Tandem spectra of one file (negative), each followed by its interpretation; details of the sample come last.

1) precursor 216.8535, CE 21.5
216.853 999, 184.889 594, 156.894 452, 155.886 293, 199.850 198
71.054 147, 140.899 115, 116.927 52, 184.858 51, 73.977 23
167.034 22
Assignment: Reads as inorganic or metal-containing ion. (p = 0.80) The spectrum may be mixed. tR 18.8 min.

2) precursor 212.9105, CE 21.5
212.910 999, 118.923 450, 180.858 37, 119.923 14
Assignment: Reads as inorganic or metal-containing ion. (p = 0.80). tR 18.8 min.

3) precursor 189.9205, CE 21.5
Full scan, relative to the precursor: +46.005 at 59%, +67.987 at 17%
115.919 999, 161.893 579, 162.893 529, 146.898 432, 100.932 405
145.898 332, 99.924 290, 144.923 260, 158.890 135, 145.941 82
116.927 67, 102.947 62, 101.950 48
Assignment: Reads as inorganic or metal-containing ion. (p = 0.80). tR 18.7 min.

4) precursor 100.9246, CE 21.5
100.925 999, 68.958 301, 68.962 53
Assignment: Reads as inorganic or metal-containing ion. (p = 0.80) The spectrum may be mixed. tR 18.8 min.

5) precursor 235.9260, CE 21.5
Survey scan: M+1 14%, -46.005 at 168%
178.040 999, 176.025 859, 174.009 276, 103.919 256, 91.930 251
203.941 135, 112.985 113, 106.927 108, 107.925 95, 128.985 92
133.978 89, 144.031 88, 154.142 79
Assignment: Reads as inorganic or metal-containing ion. (p = 0.80). tR 18.7 min.

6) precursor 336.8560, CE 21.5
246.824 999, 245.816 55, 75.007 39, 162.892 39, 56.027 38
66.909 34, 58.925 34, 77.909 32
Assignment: Reads as inorganic or metal-containing ion. (p = 0.80). tR 18.8 min.

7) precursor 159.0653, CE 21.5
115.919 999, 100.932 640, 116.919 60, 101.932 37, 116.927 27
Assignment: Reads as inorganic or metal-containing ion. (p = 0.80) The spectrum may be mixed. tR 18.8 min.

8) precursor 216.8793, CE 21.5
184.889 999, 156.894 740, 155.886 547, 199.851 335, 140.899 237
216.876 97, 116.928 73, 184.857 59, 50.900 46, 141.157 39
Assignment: Reads as inorganic or metal-containing ion. (p = 0.80). tR 18.7 min.

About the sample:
Sample origin: Solanum lycopersicum
Instrument: Thermo Q Exactive Plus Orbitrap
Sample: material: roots; strain: Moneymaker; extract: isopropanol/chloroform/methanol lipid extraction; treatment: hypoxia (48 h waterlogging); method: C30 reversed phase, negative mode; chromatography: Reversed phase; Thermo Accucore C30 (150 x 2.1mm,2.6um)
Title: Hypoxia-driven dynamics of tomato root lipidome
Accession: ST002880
